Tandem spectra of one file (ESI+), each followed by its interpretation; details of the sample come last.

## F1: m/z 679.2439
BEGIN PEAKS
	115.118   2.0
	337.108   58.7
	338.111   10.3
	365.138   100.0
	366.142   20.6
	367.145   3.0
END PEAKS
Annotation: Ranked ion formulas (unconfirmed): C35H39N2O12+ (82% of fragment height). Elutes at 700 s.

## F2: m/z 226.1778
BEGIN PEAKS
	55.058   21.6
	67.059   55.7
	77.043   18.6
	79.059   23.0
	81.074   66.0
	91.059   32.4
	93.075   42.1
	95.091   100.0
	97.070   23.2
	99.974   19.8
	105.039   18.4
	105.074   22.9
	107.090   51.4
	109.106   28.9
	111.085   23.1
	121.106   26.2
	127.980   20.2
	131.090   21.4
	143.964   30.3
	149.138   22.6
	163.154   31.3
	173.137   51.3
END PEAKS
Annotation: Best ion formula, uncertain: C13H24NO2+. Some main peaks are unassigned, so the spectrum may be mixed. Elutes at 615 s.

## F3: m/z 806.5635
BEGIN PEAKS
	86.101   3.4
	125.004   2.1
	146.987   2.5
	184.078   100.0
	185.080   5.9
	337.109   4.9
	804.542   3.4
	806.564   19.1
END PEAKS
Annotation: The ion is C46H81NO8P+. Another ion of the same compound would help confirm this. Some main peaks are unassigned, so the spectrum may be mixed. Elutes at 758 s.

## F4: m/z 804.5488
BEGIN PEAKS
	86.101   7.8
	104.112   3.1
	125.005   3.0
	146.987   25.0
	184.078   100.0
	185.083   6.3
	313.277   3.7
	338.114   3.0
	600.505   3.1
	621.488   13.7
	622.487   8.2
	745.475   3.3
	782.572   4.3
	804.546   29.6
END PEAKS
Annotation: Best ion formula, uncertain: C44H80NNaO8P+. This scan alone may not settle the call. Elutes at 781 s.

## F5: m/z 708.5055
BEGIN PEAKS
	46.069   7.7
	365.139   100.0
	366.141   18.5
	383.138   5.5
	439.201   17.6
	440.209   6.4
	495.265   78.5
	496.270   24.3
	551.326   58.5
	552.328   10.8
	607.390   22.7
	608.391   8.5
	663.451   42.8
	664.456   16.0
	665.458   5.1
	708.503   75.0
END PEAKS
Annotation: Ranked ion formulas (unconfirmed): C46H66N3O3+ (84% of fragment height). Losses from the precursor: C2H7N to 663.451. Elutes at 770 s.

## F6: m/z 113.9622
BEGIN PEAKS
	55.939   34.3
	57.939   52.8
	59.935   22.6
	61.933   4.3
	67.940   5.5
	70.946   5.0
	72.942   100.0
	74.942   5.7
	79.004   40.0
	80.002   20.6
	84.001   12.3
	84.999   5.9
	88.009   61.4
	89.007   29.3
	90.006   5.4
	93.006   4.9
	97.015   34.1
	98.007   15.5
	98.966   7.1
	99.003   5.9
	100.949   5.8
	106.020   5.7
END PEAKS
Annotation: Reads as inorganic or metal-containing ion. This scan alone may not settle the call. Elutes at 901 s.

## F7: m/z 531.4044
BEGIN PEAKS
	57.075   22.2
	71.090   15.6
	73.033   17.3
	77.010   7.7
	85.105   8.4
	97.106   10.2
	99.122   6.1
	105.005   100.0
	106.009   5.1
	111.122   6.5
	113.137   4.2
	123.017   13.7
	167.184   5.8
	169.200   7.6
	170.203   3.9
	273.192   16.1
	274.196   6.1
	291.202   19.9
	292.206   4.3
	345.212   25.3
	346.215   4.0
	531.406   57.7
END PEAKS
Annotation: The ion is C30H59O5S+. This scan alone may not settle the call. Some main peaks are unassigned, so the spectrum may be mixed. Elutes at 711 s.

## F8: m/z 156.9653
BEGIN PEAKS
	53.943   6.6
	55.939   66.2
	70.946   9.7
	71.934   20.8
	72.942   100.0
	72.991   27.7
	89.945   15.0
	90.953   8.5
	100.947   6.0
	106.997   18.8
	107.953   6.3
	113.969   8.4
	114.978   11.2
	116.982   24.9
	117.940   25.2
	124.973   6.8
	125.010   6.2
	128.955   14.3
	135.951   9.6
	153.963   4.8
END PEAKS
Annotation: Reads as inorganic or metal-containing ion. Elutes at 956 s.

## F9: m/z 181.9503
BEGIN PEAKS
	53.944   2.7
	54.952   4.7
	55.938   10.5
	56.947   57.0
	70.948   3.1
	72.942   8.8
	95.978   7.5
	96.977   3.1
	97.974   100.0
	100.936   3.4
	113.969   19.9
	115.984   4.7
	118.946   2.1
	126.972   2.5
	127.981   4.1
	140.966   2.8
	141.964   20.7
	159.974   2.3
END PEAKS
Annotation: Reads as inorganic or metal-containing ion. Elutes at 1028 s.

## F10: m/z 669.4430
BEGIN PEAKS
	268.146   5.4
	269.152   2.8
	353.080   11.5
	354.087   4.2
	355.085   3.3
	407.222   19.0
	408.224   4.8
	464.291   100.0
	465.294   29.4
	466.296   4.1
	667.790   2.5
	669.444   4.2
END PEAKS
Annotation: Ranked ion formulas (unconfirmed): C39H61N2O7+ (89% of fragment height). Elutes at 743 s.

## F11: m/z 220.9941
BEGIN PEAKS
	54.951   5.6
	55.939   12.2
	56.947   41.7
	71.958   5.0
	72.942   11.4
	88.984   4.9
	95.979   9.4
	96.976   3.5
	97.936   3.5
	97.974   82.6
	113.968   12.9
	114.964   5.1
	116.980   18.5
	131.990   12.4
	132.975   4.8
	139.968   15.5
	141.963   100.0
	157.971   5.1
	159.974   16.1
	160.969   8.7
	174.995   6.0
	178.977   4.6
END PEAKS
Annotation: Reads as inorganic or metal-containing ion. Elutes at 909 s.

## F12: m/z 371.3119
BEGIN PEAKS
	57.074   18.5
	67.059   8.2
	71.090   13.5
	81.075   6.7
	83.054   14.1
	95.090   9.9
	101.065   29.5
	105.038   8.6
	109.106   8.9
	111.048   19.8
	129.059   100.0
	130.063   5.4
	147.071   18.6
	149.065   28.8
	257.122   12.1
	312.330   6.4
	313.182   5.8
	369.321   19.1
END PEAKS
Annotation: Best ion formula, uncertain: C22H43O4+. This scan alone may not settle the call. Some main peaks are unassigned, so the spectrum may be mixed. Elutes at 667 s.

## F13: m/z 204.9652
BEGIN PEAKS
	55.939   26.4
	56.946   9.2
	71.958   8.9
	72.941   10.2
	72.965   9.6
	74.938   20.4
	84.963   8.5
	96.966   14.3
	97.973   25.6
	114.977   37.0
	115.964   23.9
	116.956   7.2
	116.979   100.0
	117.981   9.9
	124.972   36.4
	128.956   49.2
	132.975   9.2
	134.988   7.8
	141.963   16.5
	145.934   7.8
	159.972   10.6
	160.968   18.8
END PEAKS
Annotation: Reads as inorganic or metal-containing ion. Elutes at 914 s.

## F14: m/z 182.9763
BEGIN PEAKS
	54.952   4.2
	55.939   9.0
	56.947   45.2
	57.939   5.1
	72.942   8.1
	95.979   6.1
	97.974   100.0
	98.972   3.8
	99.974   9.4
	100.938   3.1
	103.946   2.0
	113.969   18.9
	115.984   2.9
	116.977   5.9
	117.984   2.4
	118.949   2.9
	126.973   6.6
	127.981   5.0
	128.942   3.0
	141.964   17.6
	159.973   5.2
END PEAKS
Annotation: Reads as inorganic or metal-containing ion. Elutes at 1036 s.

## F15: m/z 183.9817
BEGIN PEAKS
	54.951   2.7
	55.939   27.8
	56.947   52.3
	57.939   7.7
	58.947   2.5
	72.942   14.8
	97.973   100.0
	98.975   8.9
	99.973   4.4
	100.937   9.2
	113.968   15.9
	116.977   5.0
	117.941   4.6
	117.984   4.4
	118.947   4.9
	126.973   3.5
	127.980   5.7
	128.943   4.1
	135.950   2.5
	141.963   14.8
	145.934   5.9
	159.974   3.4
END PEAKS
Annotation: Reads as inorganic or metal-containing ion. Elutes at 988 s.

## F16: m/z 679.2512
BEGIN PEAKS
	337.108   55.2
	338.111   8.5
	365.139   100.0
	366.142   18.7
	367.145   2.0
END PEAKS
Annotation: Ranked ion formulas (unconfirmed): C28H43N2O17+ (100% of fragment height). Elutes at 796 s.

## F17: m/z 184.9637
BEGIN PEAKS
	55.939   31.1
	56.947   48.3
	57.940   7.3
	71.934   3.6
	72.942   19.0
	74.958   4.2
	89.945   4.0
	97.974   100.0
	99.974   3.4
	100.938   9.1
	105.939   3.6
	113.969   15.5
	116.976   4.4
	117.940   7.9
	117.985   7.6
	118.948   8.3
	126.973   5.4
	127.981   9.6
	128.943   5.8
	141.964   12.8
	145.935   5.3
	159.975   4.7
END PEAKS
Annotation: Reads as inorganic or metal-containing ion. Elutes at 1031 s.

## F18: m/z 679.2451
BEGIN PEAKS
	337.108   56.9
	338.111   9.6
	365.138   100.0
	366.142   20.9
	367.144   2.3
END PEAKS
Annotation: Ranked ion formulas (unconfirmed): C35H39N2O12+ (100% of fragment height). Elutes at 722 s.

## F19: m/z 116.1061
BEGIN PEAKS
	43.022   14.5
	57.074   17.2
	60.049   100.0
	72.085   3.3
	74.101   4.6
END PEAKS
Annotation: The ion is C6H14NO+. This scan alone may not settle the call. Some main peaks are unassigned, so the spectrum may be mixed. Elutes at 706 s.

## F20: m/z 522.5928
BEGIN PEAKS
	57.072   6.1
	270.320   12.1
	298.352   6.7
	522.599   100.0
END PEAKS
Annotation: The ion is C36H76N+. Elutes at 644 s.

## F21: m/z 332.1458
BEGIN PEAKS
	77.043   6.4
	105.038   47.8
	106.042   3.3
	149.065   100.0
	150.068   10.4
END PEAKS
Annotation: The ion is C18H22NO5+. This scan alone may not settle the call. Some main peaks are unassigned, so the spectrum may be mixed. Elutes at 792 s.

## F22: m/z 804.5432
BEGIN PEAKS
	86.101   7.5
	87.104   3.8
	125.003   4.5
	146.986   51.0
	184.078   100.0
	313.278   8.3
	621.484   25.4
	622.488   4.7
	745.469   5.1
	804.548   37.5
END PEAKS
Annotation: The ion is C46H79NO8P+. Elutes at 849 s.

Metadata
Organism or sample type: Mus musculus
Instrument: impact II
Preparation in this study: 10 mg tissue extracted with acetonitrile:methanol:water 2:2:1, dried, resuspended in acetonitrile-water 1:1; RP C18 UHPLC (BEH C18) on Bruker Impact II QTOF, positive mode.
Method: reversed-phase C18, positive mode, Impact II QTOF
Dataset: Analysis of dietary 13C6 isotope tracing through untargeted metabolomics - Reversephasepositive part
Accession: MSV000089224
